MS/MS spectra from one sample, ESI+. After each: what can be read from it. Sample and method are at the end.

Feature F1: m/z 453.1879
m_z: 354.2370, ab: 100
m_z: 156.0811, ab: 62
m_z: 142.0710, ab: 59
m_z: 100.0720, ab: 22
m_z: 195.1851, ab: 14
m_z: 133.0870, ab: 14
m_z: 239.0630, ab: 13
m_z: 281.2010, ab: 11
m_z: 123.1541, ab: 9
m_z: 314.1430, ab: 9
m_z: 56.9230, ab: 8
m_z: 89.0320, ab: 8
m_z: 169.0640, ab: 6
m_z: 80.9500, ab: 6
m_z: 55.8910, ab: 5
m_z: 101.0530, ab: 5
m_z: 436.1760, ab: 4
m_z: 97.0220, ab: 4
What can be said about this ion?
Tentative composition C24H30NaO7+. Another ion of the same compound would help confirm this. Some main peaks are unassigned, so the spectrum may be mixed. Retention 12.9 min.

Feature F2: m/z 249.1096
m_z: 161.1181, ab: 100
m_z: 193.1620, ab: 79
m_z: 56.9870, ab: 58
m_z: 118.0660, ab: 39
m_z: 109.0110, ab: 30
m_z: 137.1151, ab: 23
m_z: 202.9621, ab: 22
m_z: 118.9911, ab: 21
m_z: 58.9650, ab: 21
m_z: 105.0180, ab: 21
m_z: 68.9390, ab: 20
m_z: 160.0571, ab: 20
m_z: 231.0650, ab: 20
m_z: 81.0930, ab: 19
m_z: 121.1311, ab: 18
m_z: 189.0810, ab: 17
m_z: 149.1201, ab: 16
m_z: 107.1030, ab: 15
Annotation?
Tentative composition C12H18NaO4+. Some main peaks are unassigned, so the spectrum may be mixed. Retention 12.9 min.

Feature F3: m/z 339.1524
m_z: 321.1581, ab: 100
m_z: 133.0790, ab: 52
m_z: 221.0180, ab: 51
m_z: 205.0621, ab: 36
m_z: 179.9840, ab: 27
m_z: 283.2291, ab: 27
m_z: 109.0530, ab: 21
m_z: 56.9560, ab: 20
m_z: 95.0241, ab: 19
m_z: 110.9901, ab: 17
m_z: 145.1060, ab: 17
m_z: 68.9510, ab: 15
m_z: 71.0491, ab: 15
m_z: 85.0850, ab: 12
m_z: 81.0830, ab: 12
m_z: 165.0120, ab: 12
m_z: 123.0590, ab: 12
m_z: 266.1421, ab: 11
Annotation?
Unknown. Retention 12.9 min.

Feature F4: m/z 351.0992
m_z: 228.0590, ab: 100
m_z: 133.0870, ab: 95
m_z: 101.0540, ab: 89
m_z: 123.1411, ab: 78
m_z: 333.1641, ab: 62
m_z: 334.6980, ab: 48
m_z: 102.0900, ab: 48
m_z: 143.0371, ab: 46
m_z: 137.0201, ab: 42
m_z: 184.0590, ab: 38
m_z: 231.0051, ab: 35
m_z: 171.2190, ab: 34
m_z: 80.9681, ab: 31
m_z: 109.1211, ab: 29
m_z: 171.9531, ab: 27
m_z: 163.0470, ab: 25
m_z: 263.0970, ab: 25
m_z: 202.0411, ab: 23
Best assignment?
Unassigned. Retention 12.9 min.

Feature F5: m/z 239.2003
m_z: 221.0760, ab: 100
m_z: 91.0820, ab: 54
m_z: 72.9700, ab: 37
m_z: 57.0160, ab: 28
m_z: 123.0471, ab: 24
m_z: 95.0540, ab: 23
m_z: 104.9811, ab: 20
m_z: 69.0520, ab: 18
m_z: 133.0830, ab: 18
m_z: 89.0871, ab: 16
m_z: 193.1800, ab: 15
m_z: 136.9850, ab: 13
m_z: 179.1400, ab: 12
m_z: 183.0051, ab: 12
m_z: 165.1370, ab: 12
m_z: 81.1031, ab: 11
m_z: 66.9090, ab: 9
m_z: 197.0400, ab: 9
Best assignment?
Tentative composition C15H27O2+. Another ion of the same compound would help confirm this. Some main peaks are unassigned, so the spectrum may be mixed. Retention 12.9 min.

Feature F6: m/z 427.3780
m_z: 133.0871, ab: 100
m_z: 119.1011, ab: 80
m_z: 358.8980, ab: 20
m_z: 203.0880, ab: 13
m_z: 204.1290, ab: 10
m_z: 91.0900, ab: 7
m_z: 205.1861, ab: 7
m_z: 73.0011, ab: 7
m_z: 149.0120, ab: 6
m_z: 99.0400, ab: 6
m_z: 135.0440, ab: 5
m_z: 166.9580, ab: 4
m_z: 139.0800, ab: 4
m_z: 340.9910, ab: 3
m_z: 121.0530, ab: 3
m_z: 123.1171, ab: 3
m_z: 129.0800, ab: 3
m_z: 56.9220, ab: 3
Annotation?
The ion is C26H51O4+. This scan alone may not settle the call. Some main peaks are unassigned, so the spectrum may be mixed. Retention 12.9 min.

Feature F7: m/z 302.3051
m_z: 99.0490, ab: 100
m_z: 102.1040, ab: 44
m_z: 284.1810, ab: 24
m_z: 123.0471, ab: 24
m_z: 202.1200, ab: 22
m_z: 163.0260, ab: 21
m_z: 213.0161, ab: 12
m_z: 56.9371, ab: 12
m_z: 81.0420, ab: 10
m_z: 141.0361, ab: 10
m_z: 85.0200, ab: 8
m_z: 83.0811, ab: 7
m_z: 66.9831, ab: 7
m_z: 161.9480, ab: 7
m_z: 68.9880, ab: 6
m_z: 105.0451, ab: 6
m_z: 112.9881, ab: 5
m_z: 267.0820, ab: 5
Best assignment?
Tentative composition C18H40NO2+. Some main peaks are unassigned, so the spectrum may be mixed. Retention 12.9 min.

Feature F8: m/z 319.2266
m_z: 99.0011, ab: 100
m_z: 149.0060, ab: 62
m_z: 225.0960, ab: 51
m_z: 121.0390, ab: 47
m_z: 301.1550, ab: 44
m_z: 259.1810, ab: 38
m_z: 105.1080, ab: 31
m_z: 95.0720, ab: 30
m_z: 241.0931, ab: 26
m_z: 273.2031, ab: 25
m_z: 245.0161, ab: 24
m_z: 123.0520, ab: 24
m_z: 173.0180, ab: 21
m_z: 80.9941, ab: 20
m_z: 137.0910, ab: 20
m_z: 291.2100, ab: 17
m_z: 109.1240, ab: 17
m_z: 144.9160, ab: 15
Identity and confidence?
Tentative composition C20H31O3+. This scan alone may not settle the call. Retention 12.9 min.

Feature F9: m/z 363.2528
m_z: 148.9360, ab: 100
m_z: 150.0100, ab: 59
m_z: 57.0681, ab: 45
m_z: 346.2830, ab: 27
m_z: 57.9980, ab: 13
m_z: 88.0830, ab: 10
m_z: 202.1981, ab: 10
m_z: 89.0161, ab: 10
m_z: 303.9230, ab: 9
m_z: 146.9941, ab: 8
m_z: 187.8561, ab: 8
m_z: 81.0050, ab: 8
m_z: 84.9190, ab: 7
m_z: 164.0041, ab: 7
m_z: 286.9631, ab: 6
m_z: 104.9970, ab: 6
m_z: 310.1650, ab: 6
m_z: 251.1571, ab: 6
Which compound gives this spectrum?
Tentative composition C22H35O4+. Some main peaks are unassigned, so the spectrum may be mixed. Retention 12.9 min.

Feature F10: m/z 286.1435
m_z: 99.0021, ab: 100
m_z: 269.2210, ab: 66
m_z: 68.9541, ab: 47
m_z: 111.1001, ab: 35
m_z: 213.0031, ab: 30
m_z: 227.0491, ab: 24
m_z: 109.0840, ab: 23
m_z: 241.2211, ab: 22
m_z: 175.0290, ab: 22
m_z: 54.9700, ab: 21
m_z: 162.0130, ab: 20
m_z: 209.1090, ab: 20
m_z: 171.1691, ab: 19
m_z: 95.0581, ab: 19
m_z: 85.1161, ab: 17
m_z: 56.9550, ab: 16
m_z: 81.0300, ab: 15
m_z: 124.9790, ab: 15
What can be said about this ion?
Tentative composition C17H20NO3+. This scan alone may not settle the call. Some main peaks are unassigned, so the spectrum may be mixed. Retention 12.9 min.

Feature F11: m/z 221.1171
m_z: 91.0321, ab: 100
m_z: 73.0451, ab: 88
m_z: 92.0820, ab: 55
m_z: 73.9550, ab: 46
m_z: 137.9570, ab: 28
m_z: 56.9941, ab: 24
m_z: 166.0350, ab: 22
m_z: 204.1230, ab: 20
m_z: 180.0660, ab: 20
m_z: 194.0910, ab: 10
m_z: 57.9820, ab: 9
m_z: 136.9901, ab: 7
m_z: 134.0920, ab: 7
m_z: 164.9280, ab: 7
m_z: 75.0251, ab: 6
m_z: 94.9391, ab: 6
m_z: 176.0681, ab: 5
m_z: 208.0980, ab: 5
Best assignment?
The ion is C13H17O3+. This scan alone may not settle the call. Some main peaks are unassigned, so the spectrum may be mixed. Retention 12.9 min.

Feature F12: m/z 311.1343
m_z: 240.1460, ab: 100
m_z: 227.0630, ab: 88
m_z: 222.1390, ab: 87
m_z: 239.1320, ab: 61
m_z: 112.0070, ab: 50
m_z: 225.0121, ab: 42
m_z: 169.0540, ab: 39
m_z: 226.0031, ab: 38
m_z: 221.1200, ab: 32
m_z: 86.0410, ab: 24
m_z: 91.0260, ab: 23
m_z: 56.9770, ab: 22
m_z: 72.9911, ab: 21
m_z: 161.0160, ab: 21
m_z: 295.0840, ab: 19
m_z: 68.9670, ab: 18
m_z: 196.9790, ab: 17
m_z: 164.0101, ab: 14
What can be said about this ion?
Likely siloxane background ion. This scan alone may not settle the call. Retention 12.9 min.

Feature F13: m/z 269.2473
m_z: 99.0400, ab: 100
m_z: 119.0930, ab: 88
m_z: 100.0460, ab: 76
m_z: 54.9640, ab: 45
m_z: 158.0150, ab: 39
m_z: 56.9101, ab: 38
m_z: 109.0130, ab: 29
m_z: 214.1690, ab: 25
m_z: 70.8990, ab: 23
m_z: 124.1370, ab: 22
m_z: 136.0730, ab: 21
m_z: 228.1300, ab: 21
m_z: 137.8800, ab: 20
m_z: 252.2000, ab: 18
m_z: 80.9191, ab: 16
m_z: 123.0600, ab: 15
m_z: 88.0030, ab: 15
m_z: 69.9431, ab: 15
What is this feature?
Unassigned. Retention 12.9 min.

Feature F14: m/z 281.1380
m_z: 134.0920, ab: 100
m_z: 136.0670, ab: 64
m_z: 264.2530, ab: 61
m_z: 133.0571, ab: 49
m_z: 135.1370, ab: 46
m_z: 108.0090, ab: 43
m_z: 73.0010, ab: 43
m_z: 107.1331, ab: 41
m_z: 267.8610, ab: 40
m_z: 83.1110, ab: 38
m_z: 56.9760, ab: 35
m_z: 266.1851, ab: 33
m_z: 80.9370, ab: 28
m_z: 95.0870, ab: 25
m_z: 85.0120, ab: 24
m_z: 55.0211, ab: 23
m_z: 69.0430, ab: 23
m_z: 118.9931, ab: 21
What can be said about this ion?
The ion is C15H21O5+. This scan alone may not settle the call. Some main peaks are unassigned, so the spectrum may be mixed. Retention 12.9 min.

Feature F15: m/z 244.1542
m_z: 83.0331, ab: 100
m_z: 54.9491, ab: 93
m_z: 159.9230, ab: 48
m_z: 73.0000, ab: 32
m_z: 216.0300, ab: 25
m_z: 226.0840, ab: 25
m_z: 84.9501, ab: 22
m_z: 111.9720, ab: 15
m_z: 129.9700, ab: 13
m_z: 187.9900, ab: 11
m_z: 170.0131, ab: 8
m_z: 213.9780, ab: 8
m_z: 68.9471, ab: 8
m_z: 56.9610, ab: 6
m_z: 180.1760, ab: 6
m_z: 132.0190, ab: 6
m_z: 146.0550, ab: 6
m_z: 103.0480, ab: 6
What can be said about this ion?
Tentative composition C12H22NO4+. Some main peaks are unassigned, so the spectrum may be mixed. Retention 12.9 min.

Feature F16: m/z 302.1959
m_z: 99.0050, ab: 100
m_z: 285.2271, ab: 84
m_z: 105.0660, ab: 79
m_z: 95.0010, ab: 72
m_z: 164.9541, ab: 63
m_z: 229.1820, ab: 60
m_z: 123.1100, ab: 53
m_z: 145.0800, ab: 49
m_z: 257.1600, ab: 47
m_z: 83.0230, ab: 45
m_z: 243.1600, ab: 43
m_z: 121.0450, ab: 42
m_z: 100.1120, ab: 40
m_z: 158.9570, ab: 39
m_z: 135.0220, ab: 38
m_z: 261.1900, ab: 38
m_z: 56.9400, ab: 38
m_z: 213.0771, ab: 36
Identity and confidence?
Tentative composition C15H28NO5+. Some main peaks are unassigned, so the spectrum may be mixed. Retention 12.9 min.

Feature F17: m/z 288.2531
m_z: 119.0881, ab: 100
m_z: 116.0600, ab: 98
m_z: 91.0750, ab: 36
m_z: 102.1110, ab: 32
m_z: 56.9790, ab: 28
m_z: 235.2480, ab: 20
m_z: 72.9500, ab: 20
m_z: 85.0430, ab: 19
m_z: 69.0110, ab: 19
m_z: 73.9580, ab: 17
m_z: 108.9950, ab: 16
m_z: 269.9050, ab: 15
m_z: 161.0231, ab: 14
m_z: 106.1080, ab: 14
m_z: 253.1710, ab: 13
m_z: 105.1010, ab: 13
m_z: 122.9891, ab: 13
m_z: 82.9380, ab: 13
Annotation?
Tentative composition C16H34NO3+. Retention 12.9 min.

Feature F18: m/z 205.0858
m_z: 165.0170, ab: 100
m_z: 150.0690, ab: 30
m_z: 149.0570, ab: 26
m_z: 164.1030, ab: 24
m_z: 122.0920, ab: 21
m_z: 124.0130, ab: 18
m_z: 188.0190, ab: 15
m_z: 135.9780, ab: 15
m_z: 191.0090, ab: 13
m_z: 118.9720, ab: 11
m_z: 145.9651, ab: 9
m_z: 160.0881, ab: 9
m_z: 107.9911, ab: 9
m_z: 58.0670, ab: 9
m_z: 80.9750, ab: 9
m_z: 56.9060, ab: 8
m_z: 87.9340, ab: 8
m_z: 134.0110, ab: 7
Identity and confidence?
Tentative composition C12H13O3+. Some main peaks are unassigned, so the spectrum may be mixed. Retention 12.9 min.

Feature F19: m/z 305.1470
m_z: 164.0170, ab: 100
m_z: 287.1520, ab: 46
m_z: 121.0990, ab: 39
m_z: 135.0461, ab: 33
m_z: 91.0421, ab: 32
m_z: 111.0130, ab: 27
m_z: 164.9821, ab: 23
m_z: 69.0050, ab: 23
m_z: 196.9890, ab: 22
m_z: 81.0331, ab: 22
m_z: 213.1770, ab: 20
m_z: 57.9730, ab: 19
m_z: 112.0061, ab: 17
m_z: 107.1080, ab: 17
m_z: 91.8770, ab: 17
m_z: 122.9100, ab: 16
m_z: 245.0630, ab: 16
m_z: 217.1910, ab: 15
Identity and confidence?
Tentative composition C14H22N2NaO4+. Another ion of the same compound would help confirm this. Retention 12.9 min.

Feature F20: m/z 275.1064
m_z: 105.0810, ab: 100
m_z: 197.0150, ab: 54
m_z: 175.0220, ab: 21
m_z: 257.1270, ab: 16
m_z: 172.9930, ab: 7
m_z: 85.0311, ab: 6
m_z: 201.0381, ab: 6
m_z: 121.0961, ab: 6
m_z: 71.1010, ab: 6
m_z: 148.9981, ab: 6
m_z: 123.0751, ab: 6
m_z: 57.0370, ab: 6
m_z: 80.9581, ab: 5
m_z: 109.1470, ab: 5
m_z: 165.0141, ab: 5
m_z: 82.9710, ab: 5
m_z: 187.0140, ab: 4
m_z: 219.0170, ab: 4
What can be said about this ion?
The ion is C19H15O2+. This scan alone may not settle the call. Some main peaks are unassigned, so the spectrum may be mixed. Retention 12.9 min.

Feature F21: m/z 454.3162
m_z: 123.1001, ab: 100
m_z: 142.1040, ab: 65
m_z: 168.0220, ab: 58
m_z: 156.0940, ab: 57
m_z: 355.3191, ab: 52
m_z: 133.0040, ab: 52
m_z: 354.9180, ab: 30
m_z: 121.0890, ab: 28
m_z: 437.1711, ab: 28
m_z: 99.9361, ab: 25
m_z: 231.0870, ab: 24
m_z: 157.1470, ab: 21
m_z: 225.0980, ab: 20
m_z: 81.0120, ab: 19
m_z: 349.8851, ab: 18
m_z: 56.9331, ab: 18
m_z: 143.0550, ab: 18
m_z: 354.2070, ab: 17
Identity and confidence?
Tentative composition C25H44NO6+. This scan alone may not settle the call. Some main peaks are unassigned, so the spectrum may be mixed. Retention 12.9 min.

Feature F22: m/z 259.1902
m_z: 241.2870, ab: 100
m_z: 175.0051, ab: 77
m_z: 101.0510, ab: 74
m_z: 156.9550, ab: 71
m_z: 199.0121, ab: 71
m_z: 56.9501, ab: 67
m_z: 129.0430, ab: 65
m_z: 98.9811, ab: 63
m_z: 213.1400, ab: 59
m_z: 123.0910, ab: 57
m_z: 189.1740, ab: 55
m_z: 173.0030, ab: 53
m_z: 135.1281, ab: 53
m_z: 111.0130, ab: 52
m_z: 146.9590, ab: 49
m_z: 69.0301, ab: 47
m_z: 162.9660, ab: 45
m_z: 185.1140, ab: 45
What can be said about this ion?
Not annotated. Retention 12.9 min.

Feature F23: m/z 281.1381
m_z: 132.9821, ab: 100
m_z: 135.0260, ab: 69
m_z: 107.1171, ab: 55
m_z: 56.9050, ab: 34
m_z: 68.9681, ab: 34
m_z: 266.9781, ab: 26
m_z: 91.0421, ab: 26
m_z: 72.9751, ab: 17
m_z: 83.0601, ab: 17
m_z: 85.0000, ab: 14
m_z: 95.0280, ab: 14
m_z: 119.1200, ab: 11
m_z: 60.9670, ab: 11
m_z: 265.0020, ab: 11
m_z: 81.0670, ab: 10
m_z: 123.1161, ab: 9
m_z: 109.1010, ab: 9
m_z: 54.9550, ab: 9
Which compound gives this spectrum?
The ion is C15H21O5+. This scan alone may not settle the call. Some main peaks are unassigned, so the spectrum may be mixed. Retention 12.9 min.

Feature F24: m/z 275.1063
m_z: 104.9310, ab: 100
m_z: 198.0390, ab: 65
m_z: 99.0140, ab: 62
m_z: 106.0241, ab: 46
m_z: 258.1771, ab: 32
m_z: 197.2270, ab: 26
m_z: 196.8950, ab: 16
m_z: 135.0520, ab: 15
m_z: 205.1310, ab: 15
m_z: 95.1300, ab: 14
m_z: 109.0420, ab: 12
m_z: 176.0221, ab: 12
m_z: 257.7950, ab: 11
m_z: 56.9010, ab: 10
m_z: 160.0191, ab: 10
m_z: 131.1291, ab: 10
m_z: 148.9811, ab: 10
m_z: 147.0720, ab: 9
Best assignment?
The ion is C19H15O2+. This scan alone may not settle the call. Some main peaks are unassigned, so the spectrum may be mixed. Retention 12.9 min.

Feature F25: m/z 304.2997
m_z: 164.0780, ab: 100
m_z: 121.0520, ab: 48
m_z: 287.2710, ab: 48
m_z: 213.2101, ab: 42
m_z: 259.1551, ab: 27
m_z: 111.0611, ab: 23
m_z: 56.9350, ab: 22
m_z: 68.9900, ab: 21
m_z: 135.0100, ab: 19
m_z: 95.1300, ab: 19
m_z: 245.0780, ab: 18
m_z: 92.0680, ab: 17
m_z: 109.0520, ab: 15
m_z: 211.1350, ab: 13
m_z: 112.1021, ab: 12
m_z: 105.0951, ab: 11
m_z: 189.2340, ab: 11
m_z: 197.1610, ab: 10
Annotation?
Tentative composition C21H38N+. Some main peaks are unassigned, so the spectrum may be mixed. Retention 12.9 min.

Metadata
Sample origin: Homo sapiens
Mass spectrometer: Orbitrap Eclipse
Material: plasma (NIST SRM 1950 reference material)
Method: MS/MS in quadrupole linear ion trap
Project: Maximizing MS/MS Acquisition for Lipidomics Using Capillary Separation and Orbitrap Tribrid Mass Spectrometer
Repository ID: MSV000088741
